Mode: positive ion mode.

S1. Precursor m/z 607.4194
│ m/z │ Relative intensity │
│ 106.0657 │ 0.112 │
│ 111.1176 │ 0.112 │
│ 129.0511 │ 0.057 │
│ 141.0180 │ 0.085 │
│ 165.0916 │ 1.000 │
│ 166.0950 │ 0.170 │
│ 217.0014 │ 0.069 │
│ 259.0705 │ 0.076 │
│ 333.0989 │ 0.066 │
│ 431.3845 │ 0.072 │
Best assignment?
Ion formula probably C35H59O8+. Confidence 0.80. RT = 307 s.
Assigned peaks: 165.0916: C10H13O2+; 141.0180: C6H5O4+; 111.1176: C8H15+

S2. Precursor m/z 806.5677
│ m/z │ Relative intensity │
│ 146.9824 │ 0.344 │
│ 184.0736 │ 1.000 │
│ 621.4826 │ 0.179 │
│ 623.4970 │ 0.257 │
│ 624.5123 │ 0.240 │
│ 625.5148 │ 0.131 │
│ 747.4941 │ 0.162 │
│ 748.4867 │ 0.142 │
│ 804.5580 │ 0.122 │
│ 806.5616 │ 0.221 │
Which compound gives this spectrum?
Ion C46H81NO8P+, likely [M+H]+ of C46H80NO8P; structure open. Confidence 0.84. RT = 309 s.
Assigned peaks: 748.4867: C42H71NO8P+ (loss of C4H10); 747.4941: C43H72O8P+ (loss of C3H9N); 621.4826: C34H70O7P+ (loss of C12H11NO); 184.0736: C5H15NO4P+

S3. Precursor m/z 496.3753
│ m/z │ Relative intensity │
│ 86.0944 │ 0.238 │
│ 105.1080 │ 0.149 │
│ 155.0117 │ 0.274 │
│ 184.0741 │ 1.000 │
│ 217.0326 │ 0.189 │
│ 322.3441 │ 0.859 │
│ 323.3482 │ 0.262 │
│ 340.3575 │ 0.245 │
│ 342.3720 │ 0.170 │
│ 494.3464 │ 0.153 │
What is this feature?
The ion is C25H55NO6P+. A better scan would help confirm this. RT = 317 s

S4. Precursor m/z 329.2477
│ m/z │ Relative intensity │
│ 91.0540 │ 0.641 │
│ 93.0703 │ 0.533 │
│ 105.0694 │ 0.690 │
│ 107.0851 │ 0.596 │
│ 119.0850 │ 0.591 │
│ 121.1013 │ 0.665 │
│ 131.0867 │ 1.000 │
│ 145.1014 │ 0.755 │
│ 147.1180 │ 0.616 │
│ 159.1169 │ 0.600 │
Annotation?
The ion is C22H33O2+. Confidence 1.00. RT = 323 s.
Assigned peaks: 159.1169: C12H15+ (loss of C10H18O2); 147.1180: C11H15+ (loss of C11H18O2); 145.1014: C11H13+ (loss of C11H20O2); 121.1013: C9H13+; 119.0850: C9H11+; 107.0851: C8H11+; 105.0694: C8H9+; 93.0703: C7H9+; 91.0540: C7H7+

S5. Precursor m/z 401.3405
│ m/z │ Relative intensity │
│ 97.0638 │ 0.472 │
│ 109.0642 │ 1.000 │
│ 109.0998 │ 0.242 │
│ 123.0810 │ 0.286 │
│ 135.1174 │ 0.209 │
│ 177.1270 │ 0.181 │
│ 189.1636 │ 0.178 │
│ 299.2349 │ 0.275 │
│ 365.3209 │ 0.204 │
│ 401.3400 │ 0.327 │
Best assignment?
Ion C27H45O2+, likely [M+H]+ of C27H44O2; structure open. Confidence 0.89. RT = 345 s.
Chance of each structure for C27H44O2 [M+H]+: 35% CC(C)CC(O)CC(C)C1CCC2C3CCC4=CC(=O)CCC4(C)C3CCC12C; 7% CC(C)CCCC(C)C1(O)CCC2C3CCC4=CC(=O)CCC4(C)C3CCC21C; 5% 3-oxocholest-4-en-26-ol, CC(CO)CCCC(C)C1CCC2C3CCC4=CC(=O)CCC4(C)C3CCC12C; 53% none of these
Assigned peaks: 401.3400: C27H45O2+ (precursor); 365.3209: C27H41+ (loss of 2 H2O); 299.2349: C21H31O+ (loss of C6H14O); 189.1636: C14H21+; 177.1270: C12H17O+; 135.1174: C10H15+; 123.0810: C8H11O+; 109.0642: C7H9O+; 97.0638: C6H9O+

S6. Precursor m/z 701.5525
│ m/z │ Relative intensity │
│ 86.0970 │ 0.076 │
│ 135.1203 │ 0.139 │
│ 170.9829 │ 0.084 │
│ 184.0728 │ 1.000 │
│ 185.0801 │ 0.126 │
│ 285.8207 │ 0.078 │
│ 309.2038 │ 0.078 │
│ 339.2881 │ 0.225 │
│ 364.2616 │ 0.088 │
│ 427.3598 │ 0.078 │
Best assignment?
By mass alone: 86.0970 C5H12N+. RT = 351 s

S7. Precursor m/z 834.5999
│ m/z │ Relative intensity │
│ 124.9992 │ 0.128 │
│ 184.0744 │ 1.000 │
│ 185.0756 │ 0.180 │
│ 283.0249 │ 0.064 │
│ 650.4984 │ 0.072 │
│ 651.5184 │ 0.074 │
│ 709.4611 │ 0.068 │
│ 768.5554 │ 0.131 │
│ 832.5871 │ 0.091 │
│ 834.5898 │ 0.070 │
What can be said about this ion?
Ion C48H85NO8P+, likely [M+H]+ of C48H84NO8P; structure open. Class: Glycerophospholipids. Confidence 0.97. RT = 367 s.
Assigned peaks: 768.5554: C43H79NO8P+ (loss of C5H6); 124.9992: C2H6O4P+

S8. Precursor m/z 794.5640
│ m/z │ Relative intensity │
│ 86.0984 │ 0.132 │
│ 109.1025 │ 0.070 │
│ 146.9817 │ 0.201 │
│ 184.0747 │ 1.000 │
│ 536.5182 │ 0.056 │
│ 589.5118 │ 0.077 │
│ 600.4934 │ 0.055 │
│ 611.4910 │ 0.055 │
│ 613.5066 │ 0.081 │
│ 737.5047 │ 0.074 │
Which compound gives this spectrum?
Ion formula probably C45H81NO8P+. RT = 368 s.
Assigned peaks: 536.5182: C38H66N+; 184.0747: C12H10NO+

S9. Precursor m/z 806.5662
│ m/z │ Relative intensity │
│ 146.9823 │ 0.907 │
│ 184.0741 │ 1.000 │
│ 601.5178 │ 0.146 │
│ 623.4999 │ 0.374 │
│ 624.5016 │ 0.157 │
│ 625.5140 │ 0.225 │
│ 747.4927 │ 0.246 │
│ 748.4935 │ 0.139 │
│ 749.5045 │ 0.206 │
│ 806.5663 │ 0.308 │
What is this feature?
Ion formula probably C44H82NNaO8P+. Confidence 0.74. RT = 371 s.
Assigned peaks: 806.5663: C44H82NNaO8P+ (precursor); 749.5045: C41H75NaO8P+ (loss of C3H7N); 748.4935: C40H72NNaO8P+ (loss of C4H10); 747.4927: C41H73NaO8P+ (loss of C3H9N); 146.9823: C2H5NaO4P+

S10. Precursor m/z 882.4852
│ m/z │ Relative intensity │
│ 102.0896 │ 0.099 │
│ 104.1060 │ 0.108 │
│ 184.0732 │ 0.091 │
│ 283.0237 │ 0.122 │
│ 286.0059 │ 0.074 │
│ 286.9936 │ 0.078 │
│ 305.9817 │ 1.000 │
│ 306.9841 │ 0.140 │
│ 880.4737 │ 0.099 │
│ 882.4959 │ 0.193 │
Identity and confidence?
By mass alone: 104.1060 C5H14NO+. RT = 383 s

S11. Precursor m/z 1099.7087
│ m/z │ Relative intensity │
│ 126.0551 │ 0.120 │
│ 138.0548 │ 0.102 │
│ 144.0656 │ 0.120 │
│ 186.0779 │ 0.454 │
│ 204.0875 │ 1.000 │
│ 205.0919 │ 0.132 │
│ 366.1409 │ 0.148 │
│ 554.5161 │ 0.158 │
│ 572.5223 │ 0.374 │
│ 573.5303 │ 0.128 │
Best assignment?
Ion C54H103N2O20+, likely [M+H]+ of C54H102N2O20; structure open. Confidence 0.71. RT = 384 s.
Assigned peaks: 366.1409: C14H24NO10+; 204.0875: C8H14NO5+; 186.0779: C11H10N2O+•; 144.0656: C6H10NO3+; 138.0548: C7H8NO2+; 126.0551: C6H8NO2+

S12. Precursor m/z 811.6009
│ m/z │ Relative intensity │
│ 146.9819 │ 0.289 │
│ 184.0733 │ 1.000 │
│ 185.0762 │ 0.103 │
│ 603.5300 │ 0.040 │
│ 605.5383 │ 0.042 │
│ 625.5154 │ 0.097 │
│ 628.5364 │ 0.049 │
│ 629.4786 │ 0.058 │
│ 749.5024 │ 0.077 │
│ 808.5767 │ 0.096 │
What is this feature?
Ion formula probably C45H84N2O8P+. A better scan would help confirm this. Confidence 0.74. RT = 388 s.
Assigned peaks: 184.0733: C5H15NO4P+

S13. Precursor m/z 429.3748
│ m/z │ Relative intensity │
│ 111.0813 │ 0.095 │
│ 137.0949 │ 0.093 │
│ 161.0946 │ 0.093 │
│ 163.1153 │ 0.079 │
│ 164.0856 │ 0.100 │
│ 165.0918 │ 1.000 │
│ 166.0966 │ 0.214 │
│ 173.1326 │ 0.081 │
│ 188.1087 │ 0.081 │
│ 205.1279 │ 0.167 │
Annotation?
Ion formula probably C29H49O2+. Confidence 0.52. RT = 395 s.
Assigned peaks: 173.1326: C13H17+; 165.0918: C10H13O2+; 137.0949: C9H13O+; 111.0813: C7H11O+

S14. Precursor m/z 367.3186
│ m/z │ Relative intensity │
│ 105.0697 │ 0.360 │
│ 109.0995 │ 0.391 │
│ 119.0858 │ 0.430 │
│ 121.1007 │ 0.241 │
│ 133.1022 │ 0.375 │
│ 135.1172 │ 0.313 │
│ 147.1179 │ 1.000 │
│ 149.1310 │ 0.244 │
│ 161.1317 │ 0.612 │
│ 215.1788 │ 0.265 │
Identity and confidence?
Ion formula probably C23H43O3+. The call may need more than this one scan. Confidence 0.55. RT = 402 s.
Assigned peaks: 161.1317: C12H17+; 147.1179: C11H15+; 135.1172: C10H15+; 133.1022: C10H13+; 121.1007: C9H13+; 119.0858: C9H11+; 105.0697: C8H9+

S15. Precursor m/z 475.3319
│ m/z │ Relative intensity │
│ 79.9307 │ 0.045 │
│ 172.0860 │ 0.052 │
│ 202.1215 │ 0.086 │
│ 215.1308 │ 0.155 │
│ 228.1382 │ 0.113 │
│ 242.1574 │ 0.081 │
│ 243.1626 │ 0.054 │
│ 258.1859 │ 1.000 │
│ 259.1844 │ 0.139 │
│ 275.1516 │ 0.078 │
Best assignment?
Ion formula probably C31H43N2O2+. A better scan would help confirm this. Confidence 0.74. RT = 402 s.
Assigned peaks: 258.1859: C17H24NO+; 228.1382: C15H18NO+; 215.1308: C14H17NO+•; 202.1215: C13H16NO+

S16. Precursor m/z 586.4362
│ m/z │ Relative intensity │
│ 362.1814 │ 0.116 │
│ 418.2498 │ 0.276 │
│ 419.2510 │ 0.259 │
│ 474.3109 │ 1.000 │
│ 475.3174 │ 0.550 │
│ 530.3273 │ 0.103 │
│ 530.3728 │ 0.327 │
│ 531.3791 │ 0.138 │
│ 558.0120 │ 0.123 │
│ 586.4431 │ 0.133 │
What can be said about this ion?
Ion C36H61NO3P+, likely [M+H]+ of C36H60NO3P; structure open. Class: Benzene and substituted derivatives. A better scan would help confirm this. Confidence 0.76. RT = 417 s.
Chance of each structure for C36H60NO3P [M+H]+: 9% CCCCN(CCCC)P(=O)(Oc1ccc(C(C)(C)C)cc1C(C)(C)C)Oc1ccc(C(C)(C)C)cc1C(C)(C)C (in silico); 3% CC(C)(C)c1cc(C(C)(C)C)c(OP(N)(=O)Oc2c(C(C)(C)C)cc(C(C)(C)C)cc2C(C)(C)C)c(C(C)(C)C)c1 (in silico); 88% none of these
Assigned peaks: 586.4431: C36H61NO3P+ (precursor); 530.3728: C32H53NO3P+ (loss of C4H8); 475.3174: C28H46NO3P+•; 474.3109: C28H45NO3P+ (loss of C8H16); 418.2498: C24H37NO3P+ (loss of C12H24)

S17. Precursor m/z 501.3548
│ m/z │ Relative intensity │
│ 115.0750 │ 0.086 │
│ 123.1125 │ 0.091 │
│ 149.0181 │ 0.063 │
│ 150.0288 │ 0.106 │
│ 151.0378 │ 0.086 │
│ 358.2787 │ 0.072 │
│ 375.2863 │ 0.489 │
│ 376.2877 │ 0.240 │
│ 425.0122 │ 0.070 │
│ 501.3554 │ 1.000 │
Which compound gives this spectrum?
Ion formula probably C29H50NaO5+. Another ion of the same compound would help confirm this. Confidence 0.52. RT = 423 s.
Assigned peaks: 501.3554: C29H50NaO5+ (precursor); 375.2863: C22H40NaO3+ (loss of C7H10O2); 151.0378: C8H7O3+; 115.0750: C6H11O2+

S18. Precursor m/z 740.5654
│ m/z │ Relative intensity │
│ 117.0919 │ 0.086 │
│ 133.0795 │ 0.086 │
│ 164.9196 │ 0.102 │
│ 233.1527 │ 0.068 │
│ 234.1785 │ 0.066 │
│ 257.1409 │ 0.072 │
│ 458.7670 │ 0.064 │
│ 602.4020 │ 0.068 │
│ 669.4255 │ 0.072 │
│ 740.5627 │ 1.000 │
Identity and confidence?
The ion is C40H79NNaO9+. Another ion of the same compound would help confirm this. RT = 433 s

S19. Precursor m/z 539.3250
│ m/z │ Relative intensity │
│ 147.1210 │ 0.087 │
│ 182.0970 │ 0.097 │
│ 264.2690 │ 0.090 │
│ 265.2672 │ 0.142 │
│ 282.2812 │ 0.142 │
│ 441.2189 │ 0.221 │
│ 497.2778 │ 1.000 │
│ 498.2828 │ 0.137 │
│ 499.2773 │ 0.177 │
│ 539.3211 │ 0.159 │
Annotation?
Ion formula probably C31H49NaO4P+. Another ion of the same compound would help confirm this. Confidence 0.72. RT = 436 s.
Assigned peaks: 539.3211: C31H49NaO4P+ (precursor); 497.2778: C28H43NaO4P+ (loss of C3H6); 441.2189: C24H35NaO4P+ (loss of C7H14)

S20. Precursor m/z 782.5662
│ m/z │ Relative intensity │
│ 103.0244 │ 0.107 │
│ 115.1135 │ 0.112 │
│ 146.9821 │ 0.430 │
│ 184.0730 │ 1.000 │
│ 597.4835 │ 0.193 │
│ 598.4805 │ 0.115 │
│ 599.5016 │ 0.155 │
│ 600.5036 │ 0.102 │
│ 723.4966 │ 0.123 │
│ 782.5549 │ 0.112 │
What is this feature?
Ion formula probably C42H82NNaO8P+. Class: Glycerophospholipids. Confidence 0.89. RT = 439 s.
Assigned peaks: 723.4966: C39H73NaO8P+ (loss of C3H9N); 146.9821: C2H5NaO4P+

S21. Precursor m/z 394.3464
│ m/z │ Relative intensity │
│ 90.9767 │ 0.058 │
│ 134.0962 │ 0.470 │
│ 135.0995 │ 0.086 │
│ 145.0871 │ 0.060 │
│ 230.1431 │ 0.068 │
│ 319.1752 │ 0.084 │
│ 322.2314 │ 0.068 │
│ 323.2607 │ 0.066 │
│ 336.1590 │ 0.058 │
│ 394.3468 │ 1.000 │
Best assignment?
The ion is C28H44N+. A better scan would help confirm this. RT = 445 s

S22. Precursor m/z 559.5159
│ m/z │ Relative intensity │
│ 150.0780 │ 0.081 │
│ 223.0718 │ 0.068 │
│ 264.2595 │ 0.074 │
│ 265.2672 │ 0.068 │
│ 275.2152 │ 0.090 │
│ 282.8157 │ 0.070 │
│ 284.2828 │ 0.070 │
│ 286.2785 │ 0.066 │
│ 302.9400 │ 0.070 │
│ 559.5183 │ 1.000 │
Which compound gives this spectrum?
Ion formula probably C34H68N2NaO2+. Another ion of the same compound would help confirm this. RT = 446 s

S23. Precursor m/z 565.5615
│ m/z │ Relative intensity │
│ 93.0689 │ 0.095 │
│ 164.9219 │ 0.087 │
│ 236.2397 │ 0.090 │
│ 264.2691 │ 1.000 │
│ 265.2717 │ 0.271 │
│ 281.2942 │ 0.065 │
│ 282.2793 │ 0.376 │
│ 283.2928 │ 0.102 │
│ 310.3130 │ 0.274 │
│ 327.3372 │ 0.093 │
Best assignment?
Ion formula probably C36H73N2O2+. Confidence 0.70. RT = 449 s.
Chance of each structure for C36H72N2O2 [M+H]+: 28% CCCCCCCCCCCCCC=CC(O)C(CN)NC(=O)CCCCCCCCCCCCCCCCC; 9% N-[2-(hexadecanoylamino)ethyl]octadecanamide, CCCCCCCCCCCCCCCCCC(=O)NCCNC(=O)CCCCCCCCCCCCCCC; 63% none of these
Assigned peaks: 327.3372: C20H43N2O+; 282.2793: C18H36NO+; 281.2942: C18H37N2+; 264.2691: C18H34N+; 93.0689: C7H9+

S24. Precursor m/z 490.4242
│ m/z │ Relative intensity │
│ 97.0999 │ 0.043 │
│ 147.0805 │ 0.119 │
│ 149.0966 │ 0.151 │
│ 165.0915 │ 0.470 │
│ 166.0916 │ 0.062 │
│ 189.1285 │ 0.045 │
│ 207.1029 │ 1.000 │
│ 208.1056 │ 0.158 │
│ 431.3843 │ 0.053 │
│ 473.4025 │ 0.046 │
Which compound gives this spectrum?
[M+NH4]+ of C31H52O3: alpha-TOCHOPHERYL ACETATE, CC(=O)Oc1c(C)c(C)c2c(c1C)CCC(C)(CCCC(C)CCCC(C)CCCC(C)C)O2, or an isomer much like it. A better scan would help confirm this. Confidence 0.93. RT = 450 s.
Chance of each structure for C31H52O3 [M+NH4]+: 25% alpha-TOCHOPHERYL ACETATE, CC(=O)Oc1c(C)c(C)c2c(c1C)CCC(C)(CCCC(C)CCCC(C)CCCC(C)C)O2; 10% CC(=O)Oc1c(C)c(C)c2c(c1C)CCC(C)(CCCCC(C)CCCC(C)CCC(C)C)O2; 10% CCCCCCCCCCCCCCCCC1(C)CCc2c(C)c(OC(C)=O)c(C)c(C)c2O1; 6% CCC(CCCC(C)CCCC(C)C)CCC1(C)CCc2c(C)c(OC(C)=O)c(C)c(C)c2O1; 5% CCC(C)CCCC(C)CCCC(C)CCC1(C)CCc2c(C)c(OC(C)=O)c(C)c(C)c2O1; 44% none of these
Assigned peaks: 207.1029: C12H15O3+; 189.1285: C13H17O+; 165.0915: C10H13O2+; 149.0966: C10H13O+; 147.0805: C10H11O+

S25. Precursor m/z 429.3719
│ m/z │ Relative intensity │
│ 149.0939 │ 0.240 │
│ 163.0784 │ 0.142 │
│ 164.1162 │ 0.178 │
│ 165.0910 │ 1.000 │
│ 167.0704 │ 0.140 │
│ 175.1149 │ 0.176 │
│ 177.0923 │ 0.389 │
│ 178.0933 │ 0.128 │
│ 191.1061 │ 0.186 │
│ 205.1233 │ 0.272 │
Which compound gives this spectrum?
The ion is C29H49O2+. RT = 453 s

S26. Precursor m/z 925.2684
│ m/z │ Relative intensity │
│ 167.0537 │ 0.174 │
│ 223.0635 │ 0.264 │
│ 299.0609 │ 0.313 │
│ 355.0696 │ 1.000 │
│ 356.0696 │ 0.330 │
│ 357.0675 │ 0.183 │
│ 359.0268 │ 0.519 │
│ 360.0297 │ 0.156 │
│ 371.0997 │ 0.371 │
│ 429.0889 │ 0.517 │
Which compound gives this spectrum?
Reads as siloxane background ion. Confidence 0.95. RT = 455 s

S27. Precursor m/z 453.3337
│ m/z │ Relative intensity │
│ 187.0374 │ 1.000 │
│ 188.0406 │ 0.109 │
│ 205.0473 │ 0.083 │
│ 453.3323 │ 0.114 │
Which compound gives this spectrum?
Ion formula probably C28H46NaO3+. Confidence 0.58. RT = 460 s.
Chance of each structure for C28H46O3 [M+Na]+: 11% Cc1c(O)cc2c(c1C=O)OC(C)(CCCC(C)CCCC(C)CCCC(C)C)CC2; 10% Cc1cc(O)c(C=O)c2c1OC(C)(CCCC(C)CCCC(C)CCCC(C)C)CC2; 6% CC(=O)c1c(O)ccc2c1OC(C)(CCCC(C)CCCC(C)CCCC(C)C)CC2; 4% CC(=O)c1cc2c(cc1O)OC(C)(CCCC(C)CCCC(C)CCCC(C)C)CC2; 69% none of these
Assigned peaks: 453.3323: C28H46NaO3+ (precursor); 187.0374: C9H8NaO3+

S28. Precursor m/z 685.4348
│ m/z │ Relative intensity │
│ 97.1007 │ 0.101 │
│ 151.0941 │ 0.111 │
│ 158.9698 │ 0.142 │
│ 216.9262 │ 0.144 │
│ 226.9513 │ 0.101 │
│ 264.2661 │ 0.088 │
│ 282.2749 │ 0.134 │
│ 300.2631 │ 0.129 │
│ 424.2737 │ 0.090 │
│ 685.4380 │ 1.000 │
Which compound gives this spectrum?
Ion formula probably C42H63NaO4P+. Another ion of the same compound would help confirm this. RT = 478 s

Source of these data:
Sample origin: Mus musculus
MS platform: impact
Genotype: ApoE knockout
Material: feces
Dataset: ApoE-Knockout Mice Hypoxia Antibiotics
MassIVE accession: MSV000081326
